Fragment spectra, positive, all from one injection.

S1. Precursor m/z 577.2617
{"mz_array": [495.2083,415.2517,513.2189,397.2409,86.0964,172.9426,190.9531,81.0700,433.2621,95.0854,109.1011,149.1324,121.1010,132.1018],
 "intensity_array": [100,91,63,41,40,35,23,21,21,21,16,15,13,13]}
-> Fragments with one fitting formula: 95.0854 C7H11+, 86.0964 C5H12N+, 81.0700 C6H9+. tR 303 s.

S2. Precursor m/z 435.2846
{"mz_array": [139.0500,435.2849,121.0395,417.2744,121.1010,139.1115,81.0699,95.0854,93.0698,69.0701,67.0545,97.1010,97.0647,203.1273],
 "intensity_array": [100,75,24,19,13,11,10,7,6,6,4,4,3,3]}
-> Losses from the precursor: H2O to 417.2744. Fragment formulas: 139.0500 C6H7N2O2+, 121.0395 C6H5N2O+. C24H39N2O5+; most likely C24H38N2O5 as [M+H]+. No structure assigned. tR 312 s.

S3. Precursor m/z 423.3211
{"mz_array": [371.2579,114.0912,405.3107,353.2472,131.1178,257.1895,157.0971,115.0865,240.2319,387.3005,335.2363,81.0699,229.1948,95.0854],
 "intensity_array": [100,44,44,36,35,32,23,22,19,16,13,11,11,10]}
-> Losses from the precursor: H2O to 405.3107, 2 H2O to 387.3005. Tentative composition C24H43N2O4+. This scan alone may not settle the call. tR 293 s.

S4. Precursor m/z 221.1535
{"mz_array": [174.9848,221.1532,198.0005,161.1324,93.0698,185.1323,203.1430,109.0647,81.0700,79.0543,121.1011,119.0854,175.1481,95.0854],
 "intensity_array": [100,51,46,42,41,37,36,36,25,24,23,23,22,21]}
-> Losses from the precursor: H2O to 203.1430, 2 H2O to 185.1323, CH2O2 to 175.1481, C2H4O2 to 161.1324. Assigned ions: 161.1324 C12H17+, 93.0698 C7H9+. Ion formula C14H21O2+; adduct and structure open. tR 292 s.

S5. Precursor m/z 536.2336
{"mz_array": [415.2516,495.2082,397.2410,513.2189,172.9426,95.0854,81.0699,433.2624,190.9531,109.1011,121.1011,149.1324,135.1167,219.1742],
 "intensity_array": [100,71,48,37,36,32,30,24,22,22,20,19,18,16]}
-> Fragments with one fitting formula: 109.1011 C8H13+, 95.0854 C7H11+, 81.0699 C6H9+. tR 305 s.

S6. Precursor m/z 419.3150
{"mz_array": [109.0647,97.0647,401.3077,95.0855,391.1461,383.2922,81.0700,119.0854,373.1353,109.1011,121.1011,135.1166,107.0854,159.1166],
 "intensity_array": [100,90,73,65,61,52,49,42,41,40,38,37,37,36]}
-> Fragments with one fitting formula: 109.0647 C7H9O+, 97.0647 C6H9O+, 95.0855 C7H11+. tR 304 s.

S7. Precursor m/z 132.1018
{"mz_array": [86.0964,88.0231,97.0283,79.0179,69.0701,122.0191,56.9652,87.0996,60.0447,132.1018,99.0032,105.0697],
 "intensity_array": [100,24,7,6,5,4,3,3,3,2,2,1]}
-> Losses from the precursor: CH2O2 to 86.0964. Fragment formulas: 86.0964 C5H12N+, 69.0701 C5H9+. [M+H]+ of C6H13NO2; a weak lead is Leucine, CC(C)CC(N)C(=O)O or something close to it. Likely class: Carboxylic acids and derivatives. tR 300 s.
Chance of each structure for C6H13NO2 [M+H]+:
Leucine, CC(C)CC(N)C(=O)O (0.50)
Isoleucine, CCC(C)C(N)C(=O)O (0.08)
Norleucine, CCCCC(N)C(=O)O (0.03)
not listed (0.39)

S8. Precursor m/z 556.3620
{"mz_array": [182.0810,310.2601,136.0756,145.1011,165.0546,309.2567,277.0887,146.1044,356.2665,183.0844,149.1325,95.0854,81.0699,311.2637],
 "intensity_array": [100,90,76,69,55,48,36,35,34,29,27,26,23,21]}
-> Fragments: 182.0810 C9H12NO3+, 165.0546 C9H9O3+, 145.1011 C11H13+, 136.0756 C8H10NO+. [M+H]+ of C33H49NO6; a weak lead is Tyr-CDCA, CC(CCC(=O)NC(Cc1ccc(O)cc1)C(=O)O)C1CCC2C3C(O)CC4CC(O)CCC4(C)C3CCC12C or something close to it. tR 305 s.
Chance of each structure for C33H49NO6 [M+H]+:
Tyr-CDCA, CC(CCC(=O)NC(Cc1ccc(O)cc1)C(=O)O)C1CCC2C3C(O)CC4CC(O)CCC4(C)C3CCC12C (0.13)
Tyr-DCA, CC(CCC(=O)NC(Cc1ccc(O)cc1)C(=O)O)C1CCC2C3CCC4CC(O)CCC4(C)C3CC(O)C12C (0.06)
CC(CCC(=O)NC(Cc1cccc(O)c1)C(=O)O)C1CCC2C3C(O)CC4CC(O)CCC4(C)C3CCC12C (in silico) (0.04)
not listed (0.77)

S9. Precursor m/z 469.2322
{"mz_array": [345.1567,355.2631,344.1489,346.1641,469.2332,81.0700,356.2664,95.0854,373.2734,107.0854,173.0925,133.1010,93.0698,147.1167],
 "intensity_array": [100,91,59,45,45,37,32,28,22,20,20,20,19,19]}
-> Fragments with one fitting formula: 107.0854 C8H11+, 95.0854 C7H11+, 81.0700 C6H9+. tR 296 s.

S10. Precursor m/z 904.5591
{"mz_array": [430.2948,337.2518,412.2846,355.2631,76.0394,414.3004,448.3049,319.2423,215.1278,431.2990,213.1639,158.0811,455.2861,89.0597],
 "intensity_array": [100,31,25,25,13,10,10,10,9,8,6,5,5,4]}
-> Fragments with one fitting formula: 158.0811 C7H12NO3+, 76.0394 C2H6NO2+. tR 307 s.

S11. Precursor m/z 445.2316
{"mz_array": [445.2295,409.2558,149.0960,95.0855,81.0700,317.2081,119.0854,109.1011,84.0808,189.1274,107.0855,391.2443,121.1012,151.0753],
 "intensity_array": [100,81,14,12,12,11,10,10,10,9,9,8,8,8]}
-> Losses from the precursor: HCl to 409.2558. Fragments with one fitting formula: 149.0960 C10H13O+, 95.0855 C7H11+, 81.0700 C6H9+. tR 300 s.

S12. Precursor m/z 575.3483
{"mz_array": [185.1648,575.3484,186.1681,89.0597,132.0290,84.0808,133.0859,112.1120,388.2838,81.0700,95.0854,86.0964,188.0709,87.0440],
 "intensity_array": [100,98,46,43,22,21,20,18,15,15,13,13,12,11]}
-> Fragments with one fitting formula: 133.0859 C6H13O3+, 89.0597 C4H9O2+, 84.0808 C5H10N+. tR 292 s.

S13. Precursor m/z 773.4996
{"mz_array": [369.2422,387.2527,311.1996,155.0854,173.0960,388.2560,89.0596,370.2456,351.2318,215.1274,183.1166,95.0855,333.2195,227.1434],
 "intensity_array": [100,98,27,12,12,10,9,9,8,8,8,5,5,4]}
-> Fragment formulas: 387.2527 C24H35O4+, 369.2422 C24H33O3+, 311.1996 C21H27O2+. Tentative composition C48H69O8+. tR 307 s.

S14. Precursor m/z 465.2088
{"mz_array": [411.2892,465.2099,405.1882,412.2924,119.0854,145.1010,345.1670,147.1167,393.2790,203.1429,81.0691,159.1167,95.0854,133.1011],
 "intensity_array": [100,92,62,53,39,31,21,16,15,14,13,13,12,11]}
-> Losses from the precursor: C2H4O2 to 405.1882. Fragments: 405.1882 C20H30NaO7+, 345.1670 C18H26NaO5+, 145.1010 C11H13+, 119.0854 C9H11+. C22H34NaO9+; most likely C22H34O9 as [M+Na]+. No structure assigned. tR 304 s.

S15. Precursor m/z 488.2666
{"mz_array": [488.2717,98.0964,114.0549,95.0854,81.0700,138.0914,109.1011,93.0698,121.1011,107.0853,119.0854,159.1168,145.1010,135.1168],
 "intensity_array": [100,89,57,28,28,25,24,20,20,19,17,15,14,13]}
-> Ranked ion formulas (unconfirmed): C24H42NO7S+ (score 0.51, explains 96%). The first would be C24H41NO7S as [M+H]+. Assuming C24H42NO7S+: fragments: 114.0549 C5H8NO2+, 98.0964 C6H12N+. tR 308 s.

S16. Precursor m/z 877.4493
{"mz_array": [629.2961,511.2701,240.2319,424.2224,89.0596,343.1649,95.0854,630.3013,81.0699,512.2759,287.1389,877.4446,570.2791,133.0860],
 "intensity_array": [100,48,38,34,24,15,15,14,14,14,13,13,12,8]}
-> Fragments with one fitting formula: 95.0854 C7H11+, 89.0596 C4H9O2+, 81.0699 C6H9+. tR 301 s.

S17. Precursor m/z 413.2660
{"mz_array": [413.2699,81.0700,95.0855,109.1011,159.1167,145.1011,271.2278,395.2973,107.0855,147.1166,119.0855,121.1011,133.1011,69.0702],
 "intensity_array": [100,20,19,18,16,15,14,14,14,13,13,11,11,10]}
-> Fragments with one fitting formula: 109.1011 C8H13+, 95.0855 C7H11+, 81.0700 C6H9+. tR 311 s.

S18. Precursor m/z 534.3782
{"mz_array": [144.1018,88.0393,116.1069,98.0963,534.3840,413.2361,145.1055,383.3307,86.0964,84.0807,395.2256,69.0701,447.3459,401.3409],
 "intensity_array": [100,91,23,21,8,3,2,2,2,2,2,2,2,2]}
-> Fragments: 144.1018 C7H14NO2+, 116.1069 C6H14NO+, 98.0963 C6H12N+, 88.0393 C3H6NO2+. Tentative composition C31H52NO6+. tR 298 s.

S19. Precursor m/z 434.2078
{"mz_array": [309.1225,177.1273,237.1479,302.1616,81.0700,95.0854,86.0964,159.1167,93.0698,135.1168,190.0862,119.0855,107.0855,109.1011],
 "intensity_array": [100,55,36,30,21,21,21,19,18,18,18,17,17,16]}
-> Fragments with one fitting formula: 95.0854 C7H11+, 86.0964 C5H12N+, 81.0700 C6H9+. Ranked ion formulas (unconfirmed): C25H28N3O4+ (score 0.08, explains 96%). tR 293 s.

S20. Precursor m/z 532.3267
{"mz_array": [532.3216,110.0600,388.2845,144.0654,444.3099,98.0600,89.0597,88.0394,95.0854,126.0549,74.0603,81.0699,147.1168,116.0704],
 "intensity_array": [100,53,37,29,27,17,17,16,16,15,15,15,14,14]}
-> Ranked ion formulas (unconfirmed): C30H46NO7+ (score 0.89, explains 100%). The first would be C30H45NO7 as [M+H]+. Assuming C30H46NO7+: main product ions: 444.3099 C27H42NO4+, 388.2845 C24H38NO3+, 144.0654 C6H10NO3+, 110.0600 C6H8NO+. tR 303 s.

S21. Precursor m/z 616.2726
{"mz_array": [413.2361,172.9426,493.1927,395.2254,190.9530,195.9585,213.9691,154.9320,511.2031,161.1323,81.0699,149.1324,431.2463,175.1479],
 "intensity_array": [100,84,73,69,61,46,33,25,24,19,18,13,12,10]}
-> Fragments with one fitting formula: 161.1323 C12H17+, 149.1324 C11H17+, 81.0699 C6H9+. tR 298 s.

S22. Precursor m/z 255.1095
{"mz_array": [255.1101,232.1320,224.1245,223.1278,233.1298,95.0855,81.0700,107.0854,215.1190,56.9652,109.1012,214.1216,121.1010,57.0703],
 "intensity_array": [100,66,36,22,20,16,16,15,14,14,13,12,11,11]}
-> Fragments with one fitting formula: 107.0854 C8H11+, 95.0855 C7H11+, 81.0700 C6H9+. tR 295 s.

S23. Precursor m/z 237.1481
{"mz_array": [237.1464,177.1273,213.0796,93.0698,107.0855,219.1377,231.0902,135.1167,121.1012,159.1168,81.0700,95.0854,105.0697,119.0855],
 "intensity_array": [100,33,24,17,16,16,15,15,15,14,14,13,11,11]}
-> Losses from the precursor: H2O to 219.1377, C2H4O2 to 177.1273. Fragments with one fitting formula: 135.1167 C10H15+, 107.0855 C8H11+, 93.0698 C7H9+. tR 293 s.

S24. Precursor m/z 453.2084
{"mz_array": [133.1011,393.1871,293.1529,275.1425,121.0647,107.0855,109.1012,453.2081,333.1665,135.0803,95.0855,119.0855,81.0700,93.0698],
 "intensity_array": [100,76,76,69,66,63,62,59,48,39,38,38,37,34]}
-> Losses from the precursor: C2H4O2 to 393.1871. Tentatively CCC(=O)OC1(C(=O)O)C(C)CC2C3CC(F)C4=CC(=O)C=CC4(C)C3(F)C(O)CC21C (C24H30F2O6, [M+H]+). tR 299 s.
Chance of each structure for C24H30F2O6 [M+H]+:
CCC(=O)OC1(C(=O)O)C(C)CC2C3CC(F)C4=CC(=O)C=CC4(C)C3(F)C(O)CC21C (0.68)
not listed (0.32)

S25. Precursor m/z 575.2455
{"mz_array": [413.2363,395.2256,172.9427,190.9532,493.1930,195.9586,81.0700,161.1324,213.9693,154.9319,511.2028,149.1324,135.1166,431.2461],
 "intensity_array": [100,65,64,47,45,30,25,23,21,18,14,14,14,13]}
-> Fragments with one fitting formula: 161.1324 C12H17+, 149.1324 C11H17+, 81.0700 C6H9+. tR 298 s.

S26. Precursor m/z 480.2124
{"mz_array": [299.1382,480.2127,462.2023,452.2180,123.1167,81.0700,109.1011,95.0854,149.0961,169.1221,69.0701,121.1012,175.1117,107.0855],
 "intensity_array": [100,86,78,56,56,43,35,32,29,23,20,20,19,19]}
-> Losses from the precursor: H2O to 462.2023, CO to 452.2180. Peaks explained: 462.2023 C26H28N3O5+, 299.1382 C17H19N2O3+. Tentative composition C26H30N3O6+. tR 310 s.
Chance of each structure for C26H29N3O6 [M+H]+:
C=CC1=C(C)C(=Cc2[nH]c(Cc3[nH]c(C=O)c(C)c3CCC(=O)O)c(CCC(=O)O)c2C)NC1=O (0.05)
C=CC1=C(C)C(=O)NC1=Cc1[nH]c(Cc2[nH]c(C=O)c(C)c2CCC(=O)O)c(CCC(=O)O)c1C (0.05)
not listed (0.90)

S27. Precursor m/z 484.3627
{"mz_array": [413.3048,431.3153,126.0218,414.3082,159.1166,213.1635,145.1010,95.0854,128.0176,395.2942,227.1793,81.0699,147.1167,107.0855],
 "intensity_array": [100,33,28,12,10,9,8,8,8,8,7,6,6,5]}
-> Fragments: 431.3153 C27H43O4+, 413.3048 C27H41O3+, 213.1635 C16H21+, 159.1166 C12H15+, 145.1010 C11H13+, 95.0854 C7H11+. [M+NH4]+ of C27H46O6; probably CC(CCCC(CO)C(=O)O)C1CCC2C3C(O)CC4CC(O)CCC4(C)C3CC(O)C12C or a near isomer. Likely class: Steroids and steroid derivatives. tR 301 s.
Chance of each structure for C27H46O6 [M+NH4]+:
CC(CCC(O)C(C)C(=O)O)C1CCC2C3C(O)CC4CC(O)CCC4(C)C3CC(O)C12C (0.09)
CC(CCCC(CO)C(=O)O)C1CCC2C3C(O)CC4CC(O)CCC4(C)C3CC(O)C12C (0.08)
CC(CCCC(C)C1CCC2C3C(O)CC4CC(O)CC(O)C4(C)C3CC(O)C12C)C(=O)O (0.03)
not listed (0.80)

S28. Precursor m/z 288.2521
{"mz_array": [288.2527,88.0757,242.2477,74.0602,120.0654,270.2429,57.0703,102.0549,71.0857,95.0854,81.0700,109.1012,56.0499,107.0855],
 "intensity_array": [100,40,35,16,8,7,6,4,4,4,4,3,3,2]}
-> Losses from the precursor: H2O to 270.2429, CH2O2 to 242.2477. C16H34NO3+; most likely C16H33NO3 as [M+H]+. No structure assigned. tR 306 s.
Chance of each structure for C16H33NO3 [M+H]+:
2-[dodecyl(2-hydroxyethyl)amino]acetic acid, CCCCCCCCCCCCN(CCO)CC(=O)O (0.25)
not listed (0.75)

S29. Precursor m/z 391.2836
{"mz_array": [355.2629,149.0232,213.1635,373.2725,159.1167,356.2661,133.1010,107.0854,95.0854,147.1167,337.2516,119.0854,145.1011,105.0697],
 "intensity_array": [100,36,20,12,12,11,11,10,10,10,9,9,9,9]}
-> Losses from the precursor: H2O to 373.2725, 2 H2O to 355.2629. Main product ions: 355.2629 C24H35O2+, 149.0232 C8H5O3+. [M+H]+ of C24H38O4; probably 12-Ketolithocholic acid, CC(CCC(=O)O)C1CCC2C3CCC4CC(O)CCC4(C)C3CC(=O)C12C or a near isomer. Likely class: Steroids and steroid derivatives. tR 297 s.
Chance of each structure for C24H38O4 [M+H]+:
12-Ketolithocholic acid, CC(CCC(=O)O)C1CCC2C3CCC4CC(O)CCC4(C)C3CC(=O)C12C (0.14)
3beta-Hydroxy-11-oxo-5beta-cholan-24-oic Acid, CC(CCC(=O)O)C1CCC2C3CCC4CC(O)CCC4(C)C3C(=O)CC12C (0.12)
3alpha,7beta-Dihydroxy-5beta-chol-22-en-24-oic Acid, CC(C=CC(=O)O)C1CCC2C3C(O)CC4CC(O)CCC4(C)C3CCC12C (0.06)
7beta-Hydroxy-12-oxo-5beta-cholan-24-oic Acid, CC(CCC(=O)O)C1CCC2C3C(O)CC4CCCCC4(C)C3CC(=O)C12C (0.05)
not listed (0.63)

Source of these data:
Organism or sample type: Homo sapiens
MS platform: Q Exactive
Study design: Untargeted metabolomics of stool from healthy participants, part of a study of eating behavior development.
Extract: ethanol-water (9:1)
Method: C18 RP-UHPLC, Q Exactive, positive mode
Clinical group: healthy
Material: stool
Title: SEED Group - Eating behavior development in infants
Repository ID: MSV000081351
